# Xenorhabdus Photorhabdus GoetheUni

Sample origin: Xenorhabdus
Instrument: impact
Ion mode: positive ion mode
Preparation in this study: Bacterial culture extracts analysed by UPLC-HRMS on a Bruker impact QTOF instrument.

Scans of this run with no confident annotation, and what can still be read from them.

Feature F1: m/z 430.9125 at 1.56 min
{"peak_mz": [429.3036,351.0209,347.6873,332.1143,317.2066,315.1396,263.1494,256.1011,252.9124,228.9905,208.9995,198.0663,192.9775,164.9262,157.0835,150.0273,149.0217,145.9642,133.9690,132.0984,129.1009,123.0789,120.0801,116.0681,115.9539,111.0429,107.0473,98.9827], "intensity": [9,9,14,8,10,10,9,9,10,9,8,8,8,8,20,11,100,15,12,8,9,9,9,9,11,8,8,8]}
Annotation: Small ions: 120.0801 C8H10N+.

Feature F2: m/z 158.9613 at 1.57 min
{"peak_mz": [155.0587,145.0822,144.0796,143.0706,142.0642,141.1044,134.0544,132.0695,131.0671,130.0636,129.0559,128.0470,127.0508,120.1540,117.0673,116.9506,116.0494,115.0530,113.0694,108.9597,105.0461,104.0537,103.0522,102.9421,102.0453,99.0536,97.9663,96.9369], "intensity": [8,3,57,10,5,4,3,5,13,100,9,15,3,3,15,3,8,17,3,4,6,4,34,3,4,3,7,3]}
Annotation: No confident match or formula.

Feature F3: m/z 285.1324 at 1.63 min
{"peak_mz": [285.1350,268.1066,257.1384,226.2543,221.0948,220.0887,220.0461,212.1186,204.0891,203.0871,193.1020,192.0930,166.0603,150.0875,149.1285,148.9840,126.9603,122.0726,121.0395,120.0798,116.0669,115.0532,110.0697,105.9083,105.0695,103.0522,101.1056,95.0822], "intensity": [32,4,8,5,6,6,4,15,4,6,6,7,9,4,4,5,4,4,5,35,3,13,100,4,4,4,4,4], "assignment": ["C15H17N4O2+ precursor","","C14H17N4O+","","","","","","","","","","C7H8N3O2+","","","","","","C6H5N2O+","C8H10N+","","C9H7+","C5H8N3+","","","","",""]}
Annotation: Best ion formula, uncertain: C15H17N4O2+.
Possible structures for C15H16N4O2 [M+H]+ (probability): 0.16 CYCLO(-HIS-PHE), O=C1NC(Cc2cnc[nH]2)C(=O)NC1Cc1ccccc1; 0.84 other

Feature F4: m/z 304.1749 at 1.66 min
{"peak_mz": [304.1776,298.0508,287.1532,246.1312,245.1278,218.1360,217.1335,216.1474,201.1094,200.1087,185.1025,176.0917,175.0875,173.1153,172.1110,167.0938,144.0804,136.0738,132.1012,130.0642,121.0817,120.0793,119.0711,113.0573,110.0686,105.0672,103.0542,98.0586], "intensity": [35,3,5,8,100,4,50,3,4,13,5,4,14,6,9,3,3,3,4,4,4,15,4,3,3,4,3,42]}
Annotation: Composition C15H22N5O2+; not identified further. This scan alone may not settle the call.

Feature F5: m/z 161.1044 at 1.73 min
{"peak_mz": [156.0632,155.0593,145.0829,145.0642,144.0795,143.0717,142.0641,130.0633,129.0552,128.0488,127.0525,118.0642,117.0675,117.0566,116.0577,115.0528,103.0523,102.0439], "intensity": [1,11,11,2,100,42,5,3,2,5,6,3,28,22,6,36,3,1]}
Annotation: Small ions: 144.0795 C10H10N+, 115.0528 C9H7+.

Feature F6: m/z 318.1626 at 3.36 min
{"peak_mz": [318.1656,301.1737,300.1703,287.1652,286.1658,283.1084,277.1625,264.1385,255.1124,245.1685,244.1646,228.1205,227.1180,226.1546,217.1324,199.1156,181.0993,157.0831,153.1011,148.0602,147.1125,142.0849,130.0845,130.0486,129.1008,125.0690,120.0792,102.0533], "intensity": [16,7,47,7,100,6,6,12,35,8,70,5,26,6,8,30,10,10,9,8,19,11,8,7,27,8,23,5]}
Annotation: Small ions: 153.1011 C8H13N2O+, 120.0792 C8H10N+, 102.0533 C4H8NO2+. Commonly read as 120.0792 (phenylalanine immonium), though other structures fit.

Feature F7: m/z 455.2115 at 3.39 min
{"peak_mz": [455.2148,438.1318,407.1071,356.1500,338.1344,310.1363,292.1285,242.0876,241.0801,229.0982,217.1444,216.1409,215.1386,214.0912,213.0870,195.0750,182.1000,181.0967,169.1331,167.0812,157.0960,129.1009,129.0676,126.0553,110.0697,102.0536], "intensity": [1,1,1,1,2,1,3,2,6,8,2,13,100,2,6,3,1,23,3,2,1,2,1,2,2,2], "assignment": ["C20H31N4O8+ precursor","","","","","","","","C10H13N2O5+","C18H13+","","","C13H17N3+•","","","","","","","","","","","","",""]}
Annotation: Best ion formula, uncertain: C20H31N4O8+.

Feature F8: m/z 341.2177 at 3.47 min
{"peak_mz": [339.2018,282.0100,261.1234,245.1315,244.1676,244.1293,233.1269,227.1016,226.1545,181.0985,176.0818,169.1360,169.0925,155.1167,147.1122,147.0738,144.0810,143.1146,136.0742,130.0845,130.0473,129.1019,120.0807,116.0688,115.0841,113.1067,110.0693,95.0592], "intensity": [19,17,18,18,58,48,15,22,21,33,16,15,15,15,30,21,17,27,49,22,15,100,39,24,23,15,72,17], "assignment": ["","","","","","C13H16N4O+•","C13H17N2O2+","C10H15N2O4+","","C14H13+","C11H12O2+•","","","C8H15N2O+","C6H15N2O2+","","","","C8H10NO+","C6H12NO2+","","C6H13N2O+","C8H10N+","C5H10NO2+","","C6H13N2+","","C5H7N2+"]}
Annotation: Tentatively prolylprolyllysine, NCCCCC(NC(=O)C1CCCN1C(=O)C1CCCN1)C(=O)O or a related isomer (C16H28N4O4, [M+H]+). This scan alone may not settle the call.
Possible structures for C16H28N4O4 [M+H]+ (probability): 0.06 prolylprolyllysine, NCCCCC(NC(=O)C1CCCN1C(=O)C1CCCN1)C(=O)O; 0.05 Pro-Lys-Pro, NCCCCC(NC(=O)C1CCCN1)C(=O)N1CCCC1C(=O)O; 0.89 other

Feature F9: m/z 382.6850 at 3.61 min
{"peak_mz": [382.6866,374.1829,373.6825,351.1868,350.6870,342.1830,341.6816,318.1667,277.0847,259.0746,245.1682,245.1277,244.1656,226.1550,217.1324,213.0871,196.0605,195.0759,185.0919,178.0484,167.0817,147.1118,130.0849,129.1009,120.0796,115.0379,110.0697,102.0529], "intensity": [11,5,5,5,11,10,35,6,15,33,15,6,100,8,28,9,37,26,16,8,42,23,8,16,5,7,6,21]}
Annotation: Small ions: 120.0796 C8H10N+, 115.0379 C5H7O3+, 110.0697 C5H8N3+.

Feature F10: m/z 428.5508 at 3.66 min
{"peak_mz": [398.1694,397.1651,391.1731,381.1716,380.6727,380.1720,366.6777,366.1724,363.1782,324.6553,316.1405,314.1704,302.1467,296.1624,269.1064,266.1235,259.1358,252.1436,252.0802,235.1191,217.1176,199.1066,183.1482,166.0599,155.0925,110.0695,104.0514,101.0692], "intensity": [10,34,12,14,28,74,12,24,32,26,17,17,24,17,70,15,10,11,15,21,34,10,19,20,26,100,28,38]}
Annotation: Small ions: 110.0695 C5H8N3+, 101.0692 C4H9N2O+. Commonly read as 110.0695 (histidine immonium), though other structures fit.

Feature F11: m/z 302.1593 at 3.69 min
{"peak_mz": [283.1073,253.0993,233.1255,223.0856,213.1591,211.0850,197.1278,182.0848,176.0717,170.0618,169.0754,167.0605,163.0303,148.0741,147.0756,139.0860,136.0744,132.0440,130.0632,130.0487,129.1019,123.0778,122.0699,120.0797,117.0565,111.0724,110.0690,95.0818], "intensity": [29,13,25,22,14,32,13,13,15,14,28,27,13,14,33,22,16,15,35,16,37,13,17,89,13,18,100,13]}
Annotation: Small ions: 139.0860 C7H11N2O+, 130.0632 C9H8N+, 130.0487 C5H8NO3+, 129.1019 C6H13N2O+, 122.0699 C6H8N3+, 120.0797 C8H10N+. Commonly read as 130.0632 (indole methylene), 120.0797 (phenylalanine immonium), though other structures fit.

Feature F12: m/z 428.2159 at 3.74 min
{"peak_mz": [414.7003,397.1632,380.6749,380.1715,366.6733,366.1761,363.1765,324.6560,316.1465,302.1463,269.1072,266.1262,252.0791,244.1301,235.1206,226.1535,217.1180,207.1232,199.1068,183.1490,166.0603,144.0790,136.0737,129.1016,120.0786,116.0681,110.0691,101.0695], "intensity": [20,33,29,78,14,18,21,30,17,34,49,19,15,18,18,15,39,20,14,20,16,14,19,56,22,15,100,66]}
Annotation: Small ions: 144.0790 C10H10N+, 129.1016 C6H13N2O+, 101.0695 C4H9N2O+.

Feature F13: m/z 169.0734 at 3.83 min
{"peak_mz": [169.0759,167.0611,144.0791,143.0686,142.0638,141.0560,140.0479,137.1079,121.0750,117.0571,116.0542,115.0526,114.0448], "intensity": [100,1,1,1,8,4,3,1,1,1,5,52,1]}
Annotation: Small ions: 142.0638 C10H8N+, 115.0526 C9H7+.

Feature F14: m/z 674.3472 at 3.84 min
{"peak_mz": [674.3503,506.2498,505.2481,504.2452,431.2311,407.1917,332.1600,268.1651,262.1254,261.1222,245.1319,244.1290,234.1308,233.1281,227.1029,171.1122,147.0753,143.1166,130.0482], "intensity": [8,2,8,26,2,3,1,5,1,8,12,100,2,13,3,3,11,2,1], "assignment": ["C32H48N7O9+ precursor","","","C29H34N3O5+","","","","","","C14H17N2O3+","","C11H14N7+","","","","","C5H11N2O3+","",""]}
Annotation: Tentatively CC(N)C(=O)NC(C(=O)N1CCCC1C(=O)NC(Cc1ccc(O)cc1)C(=O)N1CCCC1C(=O)NC(CCC(N)=O)C(=O)O)C(C)C or a related isomer (C32H47N7O9, [M+H]+).
Possible structures for C32H47N7O9 [M+H]+ (probability): 0.51 CC(N)C(=O)NC(C(=O)N1CCCC1C(=O)NC(Cc1ccc(O)cc1)C(=O)N1CCCC1C(=O)NC(CCC(N)=O)C(=O)O)C(C)C; 0.49 other

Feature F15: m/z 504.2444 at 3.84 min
{"peak_mz": [504.2466,502.2771,399.1582,314.1350,313.1269,296.1575,245.1313,244.1665,244.1283,239.1134,233.1284,228.1010,227.1040,217.1216,187.1078,183.1491,173.1270,167.0791,147.0764,143.1143,136.0738,130.0510,129.1006,120.0792,115.0851,110.0699,102.0522,101.0681], "intensity": [12,18,9,8,15,9,10,11,100,9,18,10,15,14,11,10,10,11,28,17,19,12,45,14,16,19,19,13], "assignment": ["C24H34N5O7+ precursor","","","C18H20NO4+","","C14H22N3O4+","","C16H22NO+","","","","C14H14NO2+","C15H15O2+","C14H17O2+","C11H13N3+•","","C8H17N2O2+","","","","C8H10NO+","C8H6N2+•","C6H13N2O+","C8H10N+","C5H11N2O+","C5H8N3+","",""]}
Annotation: Ion C24H34N5O7+, likely [M+H]+ of C24H33N5O7; structure open. This scan alone may not settle the call.
Possible structures for C24H33N5O7 [M+H]+ (probability): 0.17 NC(=O)CCC(NC(=O)C1CCCN1C(=O)C(Cc1ccc(O)cc1)NC(=O)C1CCCN1)C(=O)O (in silico); 0.83 other

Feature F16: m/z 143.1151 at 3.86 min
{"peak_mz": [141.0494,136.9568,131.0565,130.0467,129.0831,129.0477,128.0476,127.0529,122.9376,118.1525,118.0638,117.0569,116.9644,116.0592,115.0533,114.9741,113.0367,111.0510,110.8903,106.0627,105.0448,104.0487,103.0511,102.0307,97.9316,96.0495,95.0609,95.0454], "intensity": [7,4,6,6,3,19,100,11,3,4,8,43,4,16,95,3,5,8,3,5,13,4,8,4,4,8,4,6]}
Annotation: Unknown.

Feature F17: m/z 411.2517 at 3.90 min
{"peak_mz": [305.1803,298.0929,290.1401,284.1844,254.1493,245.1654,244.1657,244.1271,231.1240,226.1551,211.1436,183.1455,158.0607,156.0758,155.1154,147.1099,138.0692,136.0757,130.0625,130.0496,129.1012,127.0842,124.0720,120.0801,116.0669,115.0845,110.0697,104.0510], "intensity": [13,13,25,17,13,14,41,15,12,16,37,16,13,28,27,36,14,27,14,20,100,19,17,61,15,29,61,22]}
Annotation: Small ions: 130.0496 C5H8NO3+, 120.0801 C8H10N+, 110.0697 C5H8N3+. Commonly read as 120.0801 (phenylalanine immonium), 110.0697 (histidine immonium), though other structures fit.

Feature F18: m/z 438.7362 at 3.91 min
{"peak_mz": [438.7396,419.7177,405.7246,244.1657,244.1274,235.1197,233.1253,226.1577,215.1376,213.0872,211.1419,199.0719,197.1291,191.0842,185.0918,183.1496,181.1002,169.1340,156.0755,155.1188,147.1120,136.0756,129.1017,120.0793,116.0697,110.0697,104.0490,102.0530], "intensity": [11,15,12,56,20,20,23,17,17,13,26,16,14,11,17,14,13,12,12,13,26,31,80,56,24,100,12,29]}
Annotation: Small ions: 129.1017 C6H13N2O+, 120.0793 C8H10N+, 116.0697 C5H10NO2+, 110.0697 C5H8N3+, 104.0490 C7H6N+. Commonly read as 120.0793 (phenylalanine immonium), 110.0697 (histidine immonium), though other structures fit.

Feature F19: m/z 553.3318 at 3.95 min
{"peak_mz": [553.3340,440.2501,407.2633,343.1968,310.2119,292.2021,246.1339,245.1312,244.1289,227.1022,212.1474,211.1440,201.1225,197.1283,183.1493,169.1335,148.0794,147.0752,130.0482,129.1008,126.0544,98.0582], "intensity": [30,2,2,4,5,3,2,10,100,5,2,23,1,4,14,4,1,16,3,1,1,1], "assignment": ["C26H45N6O7+ precursor","","","","","","","","","C11H11N6+","","","","","","","","C5H11N2O3+","","","",""]}
Annotation: Tentatively CC(C)CC(N)C(=O)N1CCCC1C(=O)NC(C(=O)N1CCCC1C(=O)NC(CCC(N)=O)C(=O)O)C(C)C or a related isomer (C26H44N6O7, [M+H]+).
Possible structures for C26H44N6O7 [M+H]+ (probability): 0.54 CC(C)CC(N)C(=O)N1CCCC1C(=O)NC(C(=O)N1CCCC1C(=O)NC(CCC(N)=O)C(=O)O)C(C)C; 0.07 CCC(C)C(N)C(=O)N1CCCC1C(=O)NC(C(=O)N1CCCC1C(=O)NC(CCC(N)=O)C(=O)O)C(C)C (in silico); 0.39 other
